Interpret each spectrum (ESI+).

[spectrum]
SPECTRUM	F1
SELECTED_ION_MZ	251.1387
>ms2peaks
94.0687|0.186
109.0724|0.168
119.0702|0.214 C5H11O3+ (loss of C8H8N2)
123.0918|0.326 C7H11N2+ (loss of C6H8O3)
135.0915|0.243 C8H11N2+ (loss of C5H8O3)
136.0937|0.177
145.0754|0.424 C9H9N2+ (loss of C4H10O3)
147.0925|0.573 C9H11N2+ (loss of C4H8O3)
149.0682|0.217
159.0919|0.177 C10H11N2+ (loss of C3H8O3)
161.0709|0.678 C9H9N2O+ (loss of C4H10O2)
161.1083|0.389 C10H13N2+ (loss of C3H6O3)
162.0834|0.225
163.1223|0.243 C10H15N2+ (loss of C3H4O3)
165.1017|1.000 C9H13N2O+ (loss of C4H6O2)
171.0917|0.177 C11H11N2+ (loss of C2H8O3)
175.0872|0.438 C10H11N2O+ (loss of C3H8O2)
176.0794|0.171
189.1016|0.615 C11H13N2O+ (loss of C2H6O2)
190.1072|0.298
191.0806|0.880 C10H11N2O2+ (loss of C3H8O)
191.1178|0.313 C11H15N2O+ (loss of C2H4O2)
192.0856|0.223
217.1008|0.374
233.1290|0.212 C13H17N2O2+ (loss of H2O)
235.1101|0.339
249.1236|0.208
251.1372|0.637 precursor
Interpretation: Likely formula C13H18N2O3 ([M+H]+, ion C13H19N2O3+). Confidence 0.80. RT 1.1 min.

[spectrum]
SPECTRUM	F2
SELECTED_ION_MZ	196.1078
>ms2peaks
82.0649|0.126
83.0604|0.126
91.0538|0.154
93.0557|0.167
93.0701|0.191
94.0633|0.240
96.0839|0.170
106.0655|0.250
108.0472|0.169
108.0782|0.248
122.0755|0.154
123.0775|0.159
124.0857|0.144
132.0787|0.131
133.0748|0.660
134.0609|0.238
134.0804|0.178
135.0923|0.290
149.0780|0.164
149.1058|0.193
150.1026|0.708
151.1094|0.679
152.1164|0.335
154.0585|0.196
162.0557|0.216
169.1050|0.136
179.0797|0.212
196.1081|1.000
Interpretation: Ion formula probably C9H14N3O2+. A better scan would help confirm this. RT 1.1 min.

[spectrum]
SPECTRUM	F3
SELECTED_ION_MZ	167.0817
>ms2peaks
80.0354|0.061
80.0489|0.060 C5H6N+ (loss of C3H5NO2)
92.0541|0.070
94.0650|0.054 C6H8N+ (loss of C2H3NO2)
95.0618|0.166
96.0488|0.074
103.0547|0.069
107.0602|0.759 C6H7N2+ (loss of C2H4O2)
108.0671|0.432 C6H8N2+•
108.0950|0.055
109.0706|0.060
110.0603|0.052 C6H8NO+ (loss of C2H3NO)
111.0526|0.051
118.0540|0.157
118.9842|0.054
119.0601|1.000 C7H7N2+ (loss of CH4O2)
120.0767|0.146
121.0765|0.271 C7H9N2+ (loss of CH2O2)
122.0843|0.058
124.0862|0.075
124.1225|0.054
131.0606|0.128 C8H7N2+ (loss of 2 H2O)
133.0833|0.057
134.0472|0.082
136.0674|0.057
143.0664|0.066
145.0712|0.058
163.1251|0.055
Interpretation: Likely formula C8H10N2O2 ([M+H]+, ion C8H11N2O2+). Confidence 0.74. RT 1.1 min.
Structure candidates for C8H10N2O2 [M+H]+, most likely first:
  [(7S)-7,8-dihydro-5H-pyrano[3,4-b]pyrazin-7-yl]methanol, OCC1Cc2nccnc2CO1: 0.12
  5,7,8,9-tetrahydrooxepino[3,4-b]pyrazin-8-ol, OC1COCc2nccnc2C1: 0.12
  not listed: 0.76

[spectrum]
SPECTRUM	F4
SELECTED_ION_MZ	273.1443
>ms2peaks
120.0718|0.181
121.0726|0.247
122.0830|0.243 C7H10N2+•
123.0899|1.000
131.0604|0.178 C8H7N2+ (loss of C4H14O5)
132.0678|0.187 C8H8N2+•
133.0741|0.267
134.0820|0.204 C5H12NO3+ (loss of C7H9NO2)
135.0914|0.509 C8H11N2+ (loss of C4H10O5)
138.0202|0.235
145.0749|0.549 C9H9N2+ (loss of C3H12O5)
146.0788|0.333
147.0912|0.528 C9H11N2+ (loss of C3H10O5)
148.0971|0.247
149.1054|0.309
159.0907|0.525 C10H11N2+ (loss of C2H10O5)
163.0876|0.374 C9H11N2O+ (loss of C3H10O4)
165.1046|0.205
168.0654|0.220 C8H10NO3+ (loss of C4H11NO2)
173.1060|0.341 C11H13N2+ (loss of CH8O5)
177.1017|0.342 C10H13N2O+ (loss of C2H8O4)
187.0874|0.311 C11H11N2O+ (loss of CH10O4)
189.1016|0.214 C11H13N2O+ (loss of CH8O4)
190.1069|0.187 C8H16NO4+ (loss of C4H5NO)
193.0990|0.180
201.1017|0.189 C12H13N2O+ (loss of H8O4)
219.1120|0.280 C12H15N2O2+ (loss of 3 H2O)
273.1441|0.256 precursor
Interpretation: Ion formula probably C12H21N2O5+. Confidence 0.57. RT 1.2 min.
Structure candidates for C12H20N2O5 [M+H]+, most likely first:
  CC(O)C(O)Cc1cnc(C(O)C(O)C(C)O)cn1: 0.13
  4-[6-(1,4-dihydroxybutyl)pyrazin-2-yl]butane-1,2,3-triol, OCCCC(O)c1cncc(CC(O)C(O)CO)n1: 0.05
  4-[5-(2,3-dihydroxybutyl)pyrazin-2-yl]butane-1,2,3-triol, CC(O)C(O)Cc1cnc(CC(O)C(O)CO)cn1: 0.04
  1-[5-(4,4-dihydroxybutyl)pyrazin-2-yl]butane-1,2,3-triol, CC(O)C(O)C(O)c1cnc(CCCC(O)O)cn1: 0.04
  not listed: 0.74

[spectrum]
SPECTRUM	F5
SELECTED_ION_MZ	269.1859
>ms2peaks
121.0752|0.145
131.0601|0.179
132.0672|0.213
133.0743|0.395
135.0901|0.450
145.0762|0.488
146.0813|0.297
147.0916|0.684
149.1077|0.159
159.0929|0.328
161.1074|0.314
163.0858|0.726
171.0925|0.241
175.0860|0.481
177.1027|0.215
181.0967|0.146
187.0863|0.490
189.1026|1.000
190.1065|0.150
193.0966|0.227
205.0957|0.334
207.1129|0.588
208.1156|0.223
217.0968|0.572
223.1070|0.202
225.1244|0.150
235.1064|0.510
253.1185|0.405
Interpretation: Small ions: 146.0813 C6H12NO3+. Candidate ion formulas, none certain: C14H25N2O3+, score 0.20. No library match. RT 1.2 min.

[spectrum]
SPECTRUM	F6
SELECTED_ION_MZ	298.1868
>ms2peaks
121.0743|0.079
133.0763|0.082 C8H9N2+ (loss of C5H15N3O3)
147.0909|0.053 C9H11N2+ (loss of C4H13N3O3)
148.0988|0.056
149.1071|1.000 C9H13N2+ (loss of C4H11N3O3)
150.1104|0.085
161.1076|0.216 C10H13N2+ (loss of C3H11N3O3)
162.1105|0.048
173.1065|0.065 C11H13N2+ (loss of C2H11N3O3)
175.1231|0.231 C11H15N2+ (loss of C2H9N3O3)
177.1014|0.074 C10H13N2O+ (loss of C3H11N3O2)
191.1209|0.132
203.1176|0.443 C12H15N2O+ (loss of CH9N3O2)
204.1187|0.105
208.1561|0.216 C10H18N5+ (loss of C3H6O3)
211.1067|0.069 C10H15N2O3+ (loss of C3H9N3)
221.1282|0.398 C12H17N2O2+ (loss of CH7N3O)
222.1302|0.065
237.1218|0.046
239.1389|0.943 C12H19N2O3+ (loss of CH5N3)
240.1400|0.162
245.1403|0.067 C13H17N4O+ (loss of 2 H2O + NH3)
246.1230|0.207
263.1496|0.055 C13H19N4O2+ (loss of H2O + NH3)
264.1345|0.079
279.1391|0.066
281.1616|0.071 C13H21N4O3+ (loss of NH3)
298.1879|0.358 precursor
Interpretation: Ion formula probably C13H24N5O3+. Confidence 0.51. RT 1.2 min.

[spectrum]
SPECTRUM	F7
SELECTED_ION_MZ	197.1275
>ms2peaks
84.0437|0.067 C4H6NO+ (loss of C6H11NO)
87.0468|0.062
91.0527|0.109
93.0533|0.063
95.0669|0.065
98.0645|0.059
108.0782|0.121
111.0932|0.215
117.0580|0.161 C8H7N+•
118.0660|0.091 C8H8N+ (loss of C2H9NO2)
119.0733|0.226 C8H9N+•
120.0406|0.107
120.0761|0.060
123.0667|0.069
132.0813|0.237 C9H10N+ (loss of CH7NO2)
133.0757|0.297 C8H9N2+ (loss of C2H8O2)
134.0959|1.000 C9H12N+ (loss of CH5NO2)
135.0564|0.113 C7H7N2O+ (loss of C3H10O)
135.0980|0.166
136.0751|0.211 C8H10NO+ (loss of C2H7NO)
138.0215|0.103
151.1227|0.061 C9H15N2+ (loss of CH2O2)
160.0982|0.063
161.0695|0.087
161.1063|0.178 C10H13N2+ (loss of 2 H2O)
162.1159|0.068
178.0881|0.080
179.0742|0.065
Interpretation: Ion formula probably C10H17N2O2+. Confidence 0.81. RT 1.3 min.

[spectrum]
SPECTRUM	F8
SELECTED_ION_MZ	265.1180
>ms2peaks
123.0925|0.169 C7H11N2+ (loss of C6H6O4)
124.0748|0.135 C7H10NO+ (loss of C6H7NO3)
127.0408|0.181 C9H5N+•
130.0504|0.155 C5H8NO3+ (loss of C8H9NO)
136.0747|1.000 C8H10NO+ (loss of C5H7NO3)
137.0670|0.147
138.1038|0.139
145.0783|0.137
149.0709|0.162 C8H9N2O+ (loss of C5H8O3)
159.0885|0.194
161.1109|0.259
162.1356|0.144
163.0829|0.162
164.1172|0.154
175.0848|0.551
176.0883|0.267
177.1374|0.184 C11H17N2+ (loss of C2O4)
179.1152|0.144
185.0759|0.186
189.1035|0.220 C11H13N2O+ (loss of C2H4O3)
203.0820|0.301 C11H11N2O2+ (loss of C2H6O2)
204.1246|0.149 C12H16N2O+•
205.0979|0.171 C11H13N2O2+ (loss of C2H4O2)
221.0892|0.159
247.1058|0.145 C13H15N2O3+ (loss of H2O)
247.1468|0.243
263.1402|0.221
265.1219|0.321
Interpretation: Likely formula C13H16N2O4 ([M+H]+, ion C13H17N2O4+). Confidence 0.81. RT 1.3 min.

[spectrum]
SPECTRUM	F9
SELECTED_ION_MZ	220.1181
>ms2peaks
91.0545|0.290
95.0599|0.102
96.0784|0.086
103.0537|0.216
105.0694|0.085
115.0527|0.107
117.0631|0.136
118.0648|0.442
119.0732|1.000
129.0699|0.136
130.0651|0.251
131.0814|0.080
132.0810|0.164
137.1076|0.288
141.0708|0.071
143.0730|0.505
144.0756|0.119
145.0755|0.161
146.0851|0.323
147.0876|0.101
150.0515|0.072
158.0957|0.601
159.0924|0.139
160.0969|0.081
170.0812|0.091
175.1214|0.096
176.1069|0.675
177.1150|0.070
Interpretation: Composition C9H18NO5+; not identified further. A better scan would help confirm this. Much of the strong signal is not assigned to this ion. RT 1.3 min.

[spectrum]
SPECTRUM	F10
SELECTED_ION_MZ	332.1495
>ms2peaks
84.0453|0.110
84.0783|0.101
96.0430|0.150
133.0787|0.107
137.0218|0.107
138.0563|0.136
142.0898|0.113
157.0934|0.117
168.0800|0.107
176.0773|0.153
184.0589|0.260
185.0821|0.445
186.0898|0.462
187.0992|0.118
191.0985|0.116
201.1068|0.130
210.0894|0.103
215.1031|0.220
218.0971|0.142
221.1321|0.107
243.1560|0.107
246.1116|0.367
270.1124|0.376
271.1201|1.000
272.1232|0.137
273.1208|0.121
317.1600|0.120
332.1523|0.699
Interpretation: Precursor loses C6H10O4 to 186.0898. Small ions: 84.0453 C4H6NO+. No formula scored well. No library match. RT 1.3 min.

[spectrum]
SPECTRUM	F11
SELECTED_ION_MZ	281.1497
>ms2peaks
87.0434|0.208 C4H7O2+ (loss of C10H14N2O2)
94.0656|0.146 C6H8N+ (loss of C8H13NO4)
121.0761|0.132 C7H9N2+ (loss of C7H12O4)
123.0908|0.173 C7H11N2+ (loss of C7H10O4)
133.0779|0.128
134.0931|0.101
135.0891|0.119
147.0888|0.127
149.1067|1.000 C9H13N2+ (loss of C5H8O4)
150.0549|0.136 C8H8NO2+ (loss of C6H13NO2)
150.1104|0.188
159.0916|0.131 C10H11N2+ (loss of C4H10O4)
162.0810|0.104
170.9736|0.104
175.0873|0.132 C10H11N2O+ (loss of C4H10O3)
176.0327|0.110
177.1027|0.244 C10H13N2O+ (loss of C4H8O3)
189.1057|0.116
191.0810|0.143 C10H11N2O2+ (loss of C4H10O2)
191.1193|0.141
193.0628|0.144
193.0982|0.131 C10H13N2O2+ (loss of C4H8O2)
195.1139|0.312 C10H15N2O2+ (loss of C4H6O2)
201.1046|0.140
205.0995|0.112
217.1008|0.097
279.1363|0.368
281.1485|0.425 precursor
Interpretation: Likely formula C14H20N2O4 ([M+H]+, ion C14H21N2O4+). A better scan would help confirm this. Confidence 0.73. RT 1.4 min.
Structure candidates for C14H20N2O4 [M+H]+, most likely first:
  2-(5-aminopentanoylamino)-3-(4-hydroxyphenyl)propanoic acid, NCCCCC(=O)NC(Cc1ccc(O)cc1)C(=O)O: 0.10
  CC(C)(N)CC(=O)NC(Cc1ccc(O)cc1)C(=O)O: 0.04
  2-(3-aminopentanoylamino)-3-(4-hydroxyphenyl)propanoic acid, CCC(N)CC(=O)NC(Cc1ccc(O)cc1)C(=O)O: 0.04
  2-(4-aminopentanoylamino)-3-(4-hydroxyphenyl)propanoic acid, CC(N)CCC(=O)NC(Cc1ccc(O)cc1)C(=O)O: 0.03
  not listed: 0.79

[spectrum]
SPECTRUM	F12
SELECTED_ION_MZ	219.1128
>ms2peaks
60.0111|0.100
95.0597|0.094 C5H7N2+ (loss of C7H8O2)
107.0708|0.092
109.0791|0.094
118.0685|0.103
129.0823|0.112
131.0572|0.162
132.0563|0.183 C9H8O+•
132.0612|0.241
133.0764|1.000 C8H9N2+ (loss of C4H6O2)
134.0821|0.219
145.0750|0.144 C9H9N2+ (loss of C3H6O2)
146.0851|0.145
147.0897|0.109
159.0924|0.135 C10H11N2+ (loss of C2H4O2)
160.0510|0.339 C10H8O2+•
160.0880|0.163 C11H12O+•
163.0502|0.095 C8H7N2O2+ (loss of C4H8)
172.0852|0.129
173.0658|0.135
173.1064|0.104 C11H13N2+ (loss of CH2O2)
175.0908|0.126
176.1346|0.101
183.0895|0.107
184.0916|0.097
193.0674|0.121
201.1023|0.469 C12H13N2O+ (loss of H2O)
219.1136|0.268
Interpretation: Likely formula C12H14N2O2 ([M+H]+, ion C12H15N2O2+). Confidence 0.81. RT 1.4 min.

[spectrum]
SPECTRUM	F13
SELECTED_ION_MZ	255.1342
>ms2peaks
81.0331|0.292 C5H5O+ (loss of C7H14N2O3)
109.0779|0.305
110.0972|0.325 C7H12N+ (loss of C5H7NO4)
134.0852|0.340
145.0749|0.383 C9H9N2+ (loss of C3H10O4)
147.0910|1.000 C9H11N2+ (loss of C3H8O4)
148.0941|0.267
149.1068|0.256 C9H13N2+ (loss of C3H6O4)
154.0676|0.350
157.0772|0.241
159.0925|0.782 C10H11N2+ (loss of C2H8O4)
160.1005|0.469 C10H12N2+•
162.0546|0.279 C9H8NO2+ (loss of C3H11NO2)
163.0888|0.228
165.1004|0.378
171.0935|0.236
173.1085|0.891 C11H13N2+ (loss of CH6O4)
180.0645|0.287 C9H10NO3+ (loss of C3H9NO)
188.0910|0.251 C8H14NO4+ (loss of C4H5N)
189.1016|0.246 C11H13N2O+ (loss of CH6O3)
192.0695|0.294
192.0979|0.236
201.1007|0.589 C12H13N2O+ (loss of 3 H2O)
207.1101|0.371
219.1160|0.434
225.1223|0.561 C11H17N2O3+ (loss of CH2O)
237.1253|0.439
255.1339|0.495 precursor
Interpretation: Likely formula C12H18N2O4 ([M+H]+, ion C12H19N2O4+). Confidence 0.74. RT 1.5 min.

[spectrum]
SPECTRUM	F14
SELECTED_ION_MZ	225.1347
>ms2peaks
80.0506|0.291 C5H6N+ (loss of C5H11N3O2)
87.0431|0.150 C4H7O2+ (loss of C6H10N4)
92.0496|0.148 C6H6N+ (loss of C4H11N3O2)
94.0656|0.575 C6H8N+ (loss of C4H9N3O2)
96.0449|0.177 C5H6NO+ (loss of C5H11N3O)
103.0288|0.150
105.0702|0.280 C8H9+ (loss of C2H8N4O2)
106.0644|0.340 C7H8N+ (loss of C3H9N3O2)
107.0676|0.206
108.0426|0.313 C4H4N4+•
117.0565|0.161 C8H7N+•
119.0608|0.192 C7H7N2+ (loss of C3H10N2O2)
120.0815|0.188 C8H10N+ (loss of C2H7N3O2)
122.0961|1.000 C8H12N+ (loss of C2H5N3O2)
133.0625|0.226 C7H7N3+•
134.0598|0.468 C8H8NO+ (loss of C2H9N3O)
134.0843|0.166 C8H10N2+•
135.0628|0.181
137.0719|0.179 C7H9N2O+ (loss of C3H8N2O)
137.1032|0.230
145.0710|0.213 C4H9N4O2+ (loss of C6H8)
147.0945|0.186
161.0671|0.304
161.1062|0.172
163.0870|0.262 C9H11N2O+ (loss of CH6N2O)
164.0659|0.210
165.1311|0.166
179.1203|0.150
Interpretation: Ion formula probably C10H17N4O2+. The call may need more than this one scan. Confidence 0.63. RT 1.5 min.

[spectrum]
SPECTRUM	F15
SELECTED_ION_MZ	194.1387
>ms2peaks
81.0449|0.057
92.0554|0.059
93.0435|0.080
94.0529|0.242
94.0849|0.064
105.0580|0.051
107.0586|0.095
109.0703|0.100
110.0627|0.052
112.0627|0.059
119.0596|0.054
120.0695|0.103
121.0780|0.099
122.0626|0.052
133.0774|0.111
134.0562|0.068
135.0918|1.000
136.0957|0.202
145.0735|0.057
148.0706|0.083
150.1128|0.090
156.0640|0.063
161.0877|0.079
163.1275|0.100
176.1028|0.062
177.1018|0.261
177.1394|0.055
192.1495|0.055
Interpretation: Small ions: 150.1128 C6H16NO3+, 81.0449 C4H5N2+. No formula scored well. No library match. RT 1.5 min.

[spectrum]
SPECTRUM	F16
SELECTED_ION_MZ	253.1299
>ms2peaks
94.0660|0.203 C6H8N+ (loss of C5H9N3O3)
105.0450|0.100 C6H5N2+ (loss of C5H12N2O3)
105.0717|0.170
106.0625|0.124
108.0451|0.312 C6H6NO+ (loss of C5H11N3O2)
109.0438|0.099
120.0803|1.000 C8H10N+ (loss of C3H7N3O3)
121.0834|0.094
122.0969|0.669 C8H12N+ (loss of C3H5N3O3)
123.1008|0.134
124.0388|0.178 C6H6NO2+ (loss of C5H11N3O)
127.0399|0.092 C6H7O3+ (loss of C5H10N4)
132.0806|0.120 C9H10N+ (loss of C2H7N3O3)
138.0923|0.098 C8H12NO+ (loss of C3H5N3O2)
145.0767|0.171 C9H9N2+ (loss of C2H8N2O3)
147.0915|0.200 C9H11N2+ (loss of C2H6N2O3)
148.0757|0.109 C9H10NO+ (loss of C2H7N3O2)
150.0922|0.102 C9H12NO+ (loss of C2H5N3O2)
160.0990|0.136 C10H12N2+•
166.0864|0.673 C9H12NO2+ (loss of C2H5N3O)
167.0901|0.142
173.1064|0.104
181.1455|0.106 C9H17N4+ (loss of C2O3)
188.0721|0.096
191.0815|0.252 C10H11N2O2+ (loss of CH6N2O)
193.0960|0.134 C10H13N2O2+ (loss of CH4N2O)
208.1140|0.112
253.1305|0.130 precursor
Interpretation: Likely formula C11H16N4O3 ([M+H]+, ion C11H17N4O3+). Confidence 0.79. RT 1.5 min.

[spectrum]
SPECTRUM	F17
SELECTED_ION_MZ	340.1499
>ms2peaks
95.0498|0.141 C6H7O+
121.0755|0.214 C7H9N2+
127.0383|0.148 C6H7O3+
133.0753|0.396 C8H9N2+
135.0946|0.176
147.0903|0.640
157.0815|0.141
161.1094|0.158
163.0880|0.185
164.0799|0.165
166.0955|0.149
175.0842|1.000
193.0981|0.953 C10H13N2O2+ (loss of C5H9NO4)
211.1074|0.680 C10H15N2O3+ (loss of C5H7NO3)
211.1336|0.172 C12H19O3+ (loss of C3H3N3O3)
217.1305|0.141
231.1142|0.148 C13H15N2O2+ (loss of C2H7NO4)
232.1188|0.218 C10H18NO5+ (loss of C5H4N2O)
238.0859|0.141
249.1231|0.207 C13H17N2O3+ (loss of C2H5NO3)
262.1187|0.176 C13H16N3O3+ (loss of C2H6O3)
277.1180|0.283 C14H17N2O4+ (loss of CH5NO2)
278.1212|0.158
280.1338|0.146
321.1497|0.156
322.1383|0.151 C15H20N3O5+ (loss of H2O)
323.1536|0.139
340.1487|0.209 precursor
Interpretation: Ion formula probably C15H22N3O6+. Confidence 0.57. RT 1.5 min.
Structure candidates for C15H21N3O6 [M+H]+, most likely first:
  NC(=O)CCC(NC(=O)c1ccc(CCC(O)CO)cn1)C(=O)O (in silico): 0.11
  not listed: 0.89

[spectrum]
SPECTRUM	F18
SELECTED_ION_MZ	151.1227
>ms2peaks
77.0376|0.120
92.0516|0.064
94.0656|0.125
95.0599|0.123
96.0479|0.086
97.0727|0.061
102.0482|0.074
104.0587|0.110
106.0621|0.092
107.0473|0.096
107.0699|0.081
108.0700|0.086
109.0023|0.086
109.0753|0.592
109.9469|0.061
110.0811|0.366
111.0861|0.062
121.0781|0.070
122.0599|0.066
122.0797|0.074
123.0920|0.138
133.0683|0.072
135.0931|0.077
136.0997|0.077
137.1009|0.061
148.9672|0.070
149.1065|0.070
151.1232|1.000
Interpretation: Likely formula C9H14N2 ([M+H]+, ion C9H15N2+). RT 1.6 min.

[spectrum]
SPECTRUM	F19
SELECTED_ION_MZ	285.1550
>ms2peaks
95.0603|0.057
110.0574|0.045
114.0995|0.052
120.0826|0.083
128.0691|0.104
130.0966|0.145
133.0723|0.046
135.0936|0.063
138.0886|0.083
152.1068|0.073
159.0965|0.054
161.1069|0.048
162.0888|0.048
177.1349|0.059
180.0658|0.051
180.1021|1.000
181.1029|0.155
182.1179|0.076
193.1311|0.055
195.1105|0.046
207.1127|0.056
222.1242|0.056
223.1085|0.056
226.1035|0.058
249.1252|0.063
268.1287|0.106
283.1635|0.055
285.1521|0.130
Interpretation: Precursor loses NH3 to 268.1287. Candidate ion formulas, none certain: C12H21N4O4+, score 0.58. The first would be C12H20N4O4 as [M+H]+. If C12H21N4O4+: peaks explained: 268.1287 C12H18N3O4+, 223.1085 C11H15N2O3+, 222.1242 C11H16N3O2+, 207.1127 C11H15N2O2+, 182.1179 C10H16NO2+, 180.1021 C10H14NO2+, 180.0658 C9H10NO3+, 177.1349 C6H17N4O2+, 161.1069 C10H13N2+, 152.1068 C9H14NO+, 130.0966 C5H12N3O+, 95.0603 C5H7N2+. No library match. RT 1.6 min.

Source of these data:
Organism or sample type: Solanum tuberosum
MS platform: maXis Impact
Treatment: Chips
Flesh color: White
Method: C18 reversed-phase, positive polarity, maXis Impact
Material: potato tuber
Strain: Atlantic
Data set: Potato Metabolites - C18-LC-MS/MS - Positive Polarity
